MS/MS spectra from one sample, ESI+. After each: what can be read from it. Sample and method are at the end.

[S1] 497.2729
230.1122:100 C9H16N3O4+;155.0812:25 C7H11N2O2+;127.0861:22 C6H11N2O+;497.2693:14 C22H37N6O7+ (precursor);231.1165:9;
268.1659:7 C13H22N3O3+;240.1714:5;86.0979:4;259.1197:4;213.0867:4;
171.0762:4
Call: [M+H]+ of C22H36N6O7; a weak lead is CCC(C)C(NC(=O)C1CCCN1C(=O)CN)C(=O)N1CCCC1C(=O)NC(CC(N)=O)C(=O)O or something close to it. (p = 0.52). tR 122 s.
Ranked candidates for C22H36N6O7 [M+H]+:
- CCC(C)C(NC(=O)C1CCCN1C(=O)CN)C(=O)N1CCCC1C(=O)NC(CC(N)=O)C(=O)O: 30%
- CC(C)CC(NC(=O)C1CCCN1C(=O)CN)C(=O)N1CCCC1C(=O)NC(CC(N)=O)C(=O)O (in silico): 10%
- something else: 60%

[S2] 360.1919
213.1246:100 C13H15N3+•;217.1329:52 C13H17N2O+;245.1259:42 C14H17N2O2+;86.0953:33 C5H12N+;360.1958:18;
116.0700:17 C5H10NO2+;120.0803:16 C8H10N+;84.0788:13;246.1321:11;214.1257:10;
129.1015:10 C6H13N2O+;242.1523:9 C16H20NO+;169.1329:8 C9H17N2O+;183.1506:8;136.0748:7 C8H10NO+;
84.0454:7 C4H6NO+;244.1536:6 C12H22NO4+;170.0573:5
Call: Ion C19H26N3O4+, likely [M+H]+ of C19H25N3O4; structure open. (p = 0.75). tR 133 s.
Ranked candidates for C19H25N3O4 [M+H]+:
- Phe-Pro-Pro, NC(Cc1ccccc1)C(=O)N1CCCC1C(=O)N1CCCC1C(=O)O: 38%
- Pro-Phe-Pro, O=C(NC(Cc1ccccc1)C(=O)N1CCCC1C(=O)O)C1CCCN1: 13%
- O=C(O)C1CCCN1C(=O)CCC(=O)N1CCN(c2ccccc2)CC1: 3%
- something else: 46%

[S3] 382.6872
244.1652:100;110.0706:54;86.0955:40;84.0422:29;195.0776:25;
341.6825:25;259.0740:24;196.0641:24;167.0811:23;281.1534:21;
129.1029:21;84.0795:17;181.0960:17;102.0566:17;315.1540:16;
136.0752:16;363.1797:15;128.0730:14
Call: Small ions: 129.1029 C6H13N2O+, 86.0955 C5H12N+, 84.0795 C5H10N+. No formula scored well. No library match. tR 133 s.

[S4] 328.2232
116.0707:100 C5H10NO2+;185.1645:85 C10H21N2O+;213.1600:49 C11H21N2O2+;86.0965:44 C5H12N+;229.1552:14 C11H21N2O3+ (C5H9NO lost);
186.1670:9;214.1617:6;117.0723:4;183.1476:4
Call: [M+H]+ of C16H29N3O4; a weak lead is Leu-Val-Pro, CC(C)CC(N)C(=O)NC(C(=O)N1CCCC1C(=O)O)C(C)C or something close to it. Class: Carboxylic acids and derivatives. (p = 0.52). tR 129 s.
Ranked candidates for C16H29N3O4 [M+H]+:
- Ile-Val-Pro, CCC(C)C(N)C(=O)NC(C(=O)N1CCCC1C(=O)O)C(C)C: 10%
- Val-Ile-Pro, CCC(C)C(NC(=O)C(N)C(C)C)C(=O)N1CCCC1C(=O)O: 8%
- Leu-Val-Pro, CC(C)CC(N)C(=O)NC(C(=O)N1CCCC1C(=O)O)C(C)C: 6%
- Val-Leu-Pro, CC(C)CC(NC(=O)C(N)C(C)C)C(=O)N1CCCC1C(=O)O: 4%
- something else: 72%

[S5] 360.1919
120.0808:100 C8H10N+;213.1215:98 C10H17N2O3+;217.1325:96 C13H17N2O+;245.1283:63 C14H17N2O2+;86.0951:45 C5H12N+;
116.0701:41 C5H10NO2+;183.1497:26 C10H19N2O+;136.0747:20 C8H10NO+;246.1303:15;127.0845:14;
358.1799:13;129.1028:12 C6H13N2O+;175.1209:12;263.1424:12 C17H17N3+•;268.1107:12 C17H16O3+•;
84.0466:11;110.0666:11;225.1395:10 C15H17N2+
Call: Ion C19H26N3O4+, likely [M+H]+ of C19H25N3O4; structure open. Class: Polypeptides. (p = 0.80). tR 132 s.
Ranked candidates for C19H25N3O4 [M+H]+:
- Phe-Pro-Pro, NC(Cc1ccccc1)C(=O)N1CCCC1C(=O)N1CCCC1C(=O)O: 44%
- Pro-Phe-Pro, O=C(NC(Cc1ccccc1)C(=O)N1CCCC1C(=O)O)C1CCCN1: 13%
- something else: 43%

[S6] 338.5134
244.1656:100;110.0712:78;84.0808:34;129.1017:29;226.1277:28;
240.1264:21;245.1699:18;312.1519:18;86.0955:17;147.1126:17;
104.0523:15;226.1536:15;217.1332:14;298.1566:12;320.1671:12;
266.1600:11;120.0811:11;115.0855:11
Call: Small ions: 120.0811 C8H10N+, 115.0855 C5H11N2O+, 86.0955 C5H12N+, 84.0808 C5H10N+. No formula scored well. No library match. tR 133 s.

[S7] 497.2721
230.1134:100 C9H16N3O4+;155.0808:17 C7H11N2O2+;127.0858:17 C6H11N2O+;497.2674:11 C22H37N6O7+ (precursor);231.1179:10;
133.0598:5 C4H9N2O3+;213.0859:5 C9H13N2O4+;86.0979:5;343.1971:3
Call: [M+H]+ of C22H36N6O7; a weak lead is CCC(C)C(NC(=O)C1CCCN1C(=O)CN)C(=O)N1CCCC1C(=O)NC(CC(N)=O)C(=O)O or something close to it. Class: Polypeptides. (p = 0.52). tR 123 s.
Ranked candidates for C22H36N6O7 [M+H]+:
- CCC(C)C(NC(=O)C1CCCN1C(=O)CN)C(=O)N1CCCC1C(=O)NC(CC(N)=O)C(=O)O: 30%
- CC(C)CC(NC(=O)C1CCCN1C(=O)CN)C(=O)N1CCCC1C(=O)NC(CC(N)=O)C(=O)O (in silico): 10%
- something else: 60%

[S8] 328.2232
116.0703:100 C5H10NO2+;185.1652:71 C10H21N2O+;213.1600:46 C11H21N2O2+;86.0964:26 C5H12N+;229.1555:12 C11H21N2O3+ (C5H9NO lost);
186.1680:8;117.0723:5;214.1622:5
Call: [M+H]+ of C16H29N3O4; a weak lead is Ile-Val-Pro, CCC(C)C(N)C(=O)NC(C(=O)N1CCCC1C(=O)O)C(C)C or something close to it. (p = 0.52). tR 131 s.
Ranked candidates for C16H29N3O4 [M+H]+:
- Val-Leu-Pro, CC(C)CC(NC(=O)C(N)C(C)C)C(=O)N1CCCC1C(=O)O: 29%
- Val-Ile-Pro, CCC(C)C(NC(=O)C(N)C(C)C)C(=O)N1CCCC1C(=O)O: 14%
- Ile-Val-Pro, CCC(C)C(N)C(=O)NC(C(=O)N1CCCC1C(=O)O)C(C)C: 6%
- Leu-Val-Pro, CC(C)CC(N)C(=O)NC(C(=O)N1CCCC1C(=O)O)C(C)C: 5%
- something else: 46%

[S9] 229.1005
181.0960:100 C9H13N2O2+ (CH4S lost);125.0713:11 C6H9N2O+;229.1000:10 C10H17N2O2S+ (precursor);182.0993:8;153.1048:4
Call: [M+H]+ of C10H16N2O2S; a weak lead is cyclo(methionylpropyl), CSCCC1NC(=O)C2CCCN2C1=O or something close to it. (p = 0.60). tR 127 s.
Ranked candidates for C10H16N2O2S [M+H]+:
- cyclo(methionylpropyl), CSCCC1NC(=O)C2CCCN2C1=O: 60%
- something else: 40%

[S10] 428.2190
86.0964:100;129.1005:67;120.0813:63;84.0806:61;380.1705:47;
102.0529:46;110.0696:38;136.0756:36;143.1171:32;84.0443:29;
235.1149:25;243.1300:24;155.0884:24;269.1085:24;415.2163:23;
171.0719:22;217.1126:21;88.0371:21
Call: Small ions: 120.0813 C8H10N+, 86.0964 C5H12N+, 84.0806 C5H10N+, 84.0443 C4H6NO+. No formula scored well. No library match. tR 137 s.

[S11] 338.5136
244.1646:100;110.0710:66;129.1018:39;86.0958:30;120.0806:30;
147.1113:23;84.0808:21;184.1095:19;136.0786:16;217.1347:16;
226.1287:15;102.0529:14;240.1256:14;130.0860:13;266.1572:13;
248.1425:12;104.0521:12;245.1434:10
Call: Small ions: 120.0806 C8H10N+, 86.0958 C5H12N+, 84.0808 C5H10N+. No formula scored well. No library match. tR 134 s.

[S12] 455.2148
215.1390:100 C10H19N2O3+;181.0966:15 C9H13N2O2+;229.1007:11;216.1414:8;158.0958:6 C11H12N+;
155.0818:6 C7H11N2O2+;231.1145:5 C18H15+;213.0883:4;129.1024:4 C6H13N2O+;127.0867:4;
136.0741:4;86.0960:4;169.1320:3;168.0808:3;338.1297:3;
241.0837:3;84.0794:3
Call: Best ion formula, uncertain: C20H31N4O8+. (p = 0.89). tR 130 s.

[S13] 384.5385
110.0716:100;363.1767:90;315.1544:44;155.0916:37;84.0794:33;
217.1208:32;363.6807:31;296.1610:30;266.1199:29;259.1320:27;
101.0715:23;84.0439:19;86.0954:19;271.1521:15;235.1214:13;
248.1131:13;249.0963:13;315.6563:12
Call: Small ions: 101.0715 C4H9N2O+, 86.0954 C5H12N+, 84.0794 C5H10N+, 84.0439 C4H6NO+. No formula scored well. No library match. tR 128 s.

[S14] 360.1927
213.1224:100 C10H17N2O3+;217.1331:56 C13H17N2O+;245.1277:45 C14H17N2O2+;120.0807:45 C8H10N+;86.0967:33 C5H12N+;
116.0704:25 C5H10NO2+;360.1907:25 C19H26N3O4+ (precursor);84.0796:22 C5H10N+;110.0692:16;218.1372:11;
103.0525:8;129.1028:8 C6H13N2O+;84.0458:7;242.1532:7 C16H20NO+;155.1217:7;
342.2005:6;136.0750:6 C8H10NO+;167.0907:5
Call: [M+H]+ of C19H25N3O4; a weak lead is Phe-Pro-Pro, NC(Cc1ccccc1)C(=O)N1CCCC1C(=O)N1CCCC1C(=O)O or something close to it. (p = 0.69). tR 134 s.
Ranked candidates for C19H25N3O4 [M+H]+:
- Phe-Pro-Pro, NC(Cc1ccccc1)C(=O)N1CCCC1C(=O)N1CCCC1C(=O)O: 69%
- something else: 31%

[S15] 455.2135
215.1391:100 C10H19N2O3+;181.0965:21 C9H13N2O2+;216.1427:11;127.0859:9 C6H11N2O+;229.0994:9 C18H13+;
155.0800:6 C7H11N2O2+;110.0687:5;241.0788:5;86.0597:5 C4H8NO+;169.1311:5;
338.1360:5;213.0850:4 C9H13N2O4+;84.0790:4;195.0806:4;136.0759:4;
231.1138:3;422.9909:3
Call: Best ion formula, uncertain: C20H31N4O8+. (p = 0.89). tR 129 s.

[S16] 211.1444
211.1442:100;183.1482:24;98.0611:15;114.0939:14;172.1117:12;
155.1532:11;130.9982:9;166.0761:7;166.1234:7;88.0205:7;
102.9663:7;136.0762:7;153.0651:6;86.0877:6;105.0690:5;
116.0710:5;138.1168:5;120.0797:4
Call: [M+H]+ of C11H18N2O2; a weak lead is Cyclo(proline-leucine), CC(C)CC1NC(=O)C2CCCN2C1=O or something close to it. tR 121 s.

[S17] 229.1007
181.0968:100 C9H13N2O2+ (CH4S lost);229.1003:11 C10H17N2O2S+ (precursor);125.0710:10 C6H9N2O+;182.1007:10
Call: [M+H]+ of C10H16N2O2S; a weak lead is cyclo(methionylpropyl), CSCCC1NC(=O)C2CCCN2C1=O or something close to it. (p = 0.60). tR 129 s.
Ranked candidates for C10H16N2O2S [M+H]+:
- cyclo(methionylpropyl), CSCCC1NC(=O)C2CCCN2C1=O: 60%
- something else: 40%

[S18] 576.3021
314.1710:100 C14H24N3O5+;576.2968:60 C28H42N5O8+ (precursor);213.1245:46 C13H15N3+•;266.1283:43 C16H16N3O+;120.0799:32 C8H10N+;
110.0707:32 C5H8N3+;419.7206:31;428.2176:31 C23H30N3O5+;155.0939:27;468.2462:23;
217.1218:18 C14H17O2+;573.3146:18;350.1978:17;166.0588:16;420.2237:16;
171.0768:15 C7H11N2O3+;331.1635:14 C18H23N2O4+;235.1226:13 C16H15N2+
Call: Best ion formula, uncertain: C28H42N5O8+. This scan alone may not settle the call. (p = 0.72). tR 128 s.

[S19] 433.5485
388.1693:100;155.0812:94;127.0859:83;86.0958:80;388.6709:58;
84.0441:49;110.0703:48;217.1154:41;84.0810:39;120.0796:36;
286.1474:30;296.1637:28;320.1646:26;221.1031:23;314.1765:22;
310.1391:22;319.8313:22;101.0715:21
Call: Small ions: 101.0715 C4H9N2O+, 86.0958 C5H12N+, 84.0810 C5H10N+, 84.0441 C4H6NO+. No formula scored well. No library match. tR 132 s.

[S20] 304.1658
205.0976:100 C11H13N2O2+ (C5H9NO lost);188.0721:82;159.0927:54;304.1669:36 C16H22N3O3+ (precursor);86.0966:24 C5H12N+;
287.1461:20;120.0805:17 C8H10N+;132.0827:17;84.0810:16 C5H10N+;144.0802:15 C10H10N+;
130.0646:14 C9H8N+;112.0751:13 C6H10NO+;127.0841:12;84.0416:11;170.0596:10 C11H8NO+;
244.1304:10;206.0965:10 C15H12N+ (CH10N2O3 lost);146.0598:9 C9H8NO+
Call: [M+H]+ of C16H21N3O3; a weak lead is Val-trp, CC(C)C(N)C(=O)NC(Cc1c[nH]c2ccccc12)C(=O)O or something close to it. (p = 0.59). tR 135 s.
Ranked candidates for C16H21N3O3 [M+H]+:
- Val-trp, CC(C)C(N)C(=O)NC(Cc1c[nH]c2ccccc12)C(=O)O: 59%
- 2-(2-aminopentanoylamino)-3-(1H-indol-3-yl)propanoic acid, CCCC(N)C(=O)NC(Cc1c[nH]c2ccccc12)C(=O)O: 5%
- NCCCCC(=O)NC(Cc1c[nH]c2ccccc12)C(=O)O (in silico): 3%
- something else: 33%

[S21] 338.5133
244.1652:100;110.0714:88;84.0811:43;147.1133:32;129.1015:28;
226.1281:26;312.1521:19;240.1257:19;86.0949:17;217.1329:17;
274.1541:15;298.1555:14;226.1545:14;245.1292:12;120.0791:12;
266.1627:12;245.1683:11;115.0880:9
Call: Small ions: 84.0811 C5H10N+. No formula scored well. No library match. tR 132 s.

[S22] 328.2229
116.0702:100 C5H10NO2+;185.1649:78 C10H21N2O+;86.0961:40 C5H12N+;213.1595:37 C11H21N2O2+;229.1535:13 C11H21N2O3+ (C5H9NO lost);
186.1669:9;214.1634:6;117.0734:5
Call: [M+H]+ of C16H29N3O4; a weak lead is Ile-Val-Pro, CCC(C)C(N)C(=O)NC(C(=O)N1CCCC1C(=O)O)C(C)C or something close to it. (p = 0.52). tR 130 s.
Ranked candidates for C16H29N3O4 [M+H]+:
- Val-Leu-Pro, CC(C)CC(NC(=O)C(N)C(C)C)C(=O)N1CCCC1C(=O)O: 29%
- Val-Ile-Pro, CCC(C)C(NC(=O)C(N)C(C)C)C(=O)N1CCCC1C(=O)O: 14%
- Ile-Val-Pro, CCC(C)C(N)C(=O)NC(C(=O)N1CCCC1C(=O)O)C(C)C: 6%
- Leu-Val-Pro, CC(C)CC(N)C(=O)NC(C(=O)N1CCCC1C(=O)O)C(C)C: 5%
- something else: 46%

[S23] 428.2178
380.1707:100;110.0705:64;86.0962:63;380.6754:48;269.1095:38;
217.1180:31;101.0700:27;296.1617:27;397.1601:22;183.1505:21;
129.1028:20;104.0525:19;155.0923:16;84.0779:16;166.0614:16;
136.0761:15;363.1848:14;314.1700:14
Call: Small ions: 136.0761 C8H10NO+, 129.1028 C6H13N2O+, 101.0700 C4H9N2O+, 86.0962 C5H12N+. No formula scored well. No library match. tR 135 s.

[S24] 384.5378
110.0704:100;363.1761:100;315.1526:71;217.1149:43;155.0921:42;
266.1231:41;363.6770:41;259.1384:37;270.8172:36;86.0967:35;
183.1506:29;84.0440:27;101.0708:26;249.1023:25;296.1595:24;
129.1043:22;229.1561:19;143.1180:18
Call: Small ions: 143.1180 C7H15N2O+, 101.0708 C4H9N2O+, 86.0967 C5H12N+, 84.0440 C4H6NO+. No formula scored well. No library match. tR 130 s.

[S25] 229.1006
181.0963:100 C9H13N2O2+ (CH4S lost);158.0969:31;184.0425:22 C8H10NO2S+ (C2H7N lost);125.0706:15 C6H9N2O+;229.1003:12 C10H17N2O2S+ (precursor);
214.0880:11;168.0803:10;182.0996:7;188.0722:6 C8H14NO2S+ (C2H3N lost);153.1020:6 C8H13N2O+ (C2H4OS lost);
130.0657:6 C9H8N+ (CH9NO2S lost);154.0632:4;143.0751:4;144.0832:3
Call: [M+H]+ of C10H16N2O2S; a weak lead is cyclo(methionylpropyl), CSCCC1NC(=O)C2CCCN2C1=O or something close to it. (p = 0.60). tR 131 s.
Ranked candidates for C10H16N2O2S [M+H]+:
- cyclo(methionylpropyl), CSCCC1NC(=O)C2CCCN2C1=O: 60%
- something else: 40%

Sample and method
Species named by the depositors: Homo sapiens
Instrument: maXis
Method: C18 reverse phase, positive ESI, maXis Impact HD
Setting: anaerobic
Material: culture supernatant
Medium: reinforced clostridial medium
Strain: Prevotella sp. F0295
Extract: SPE, 100% methanol elution
Title: HMP cultures full set
Accession: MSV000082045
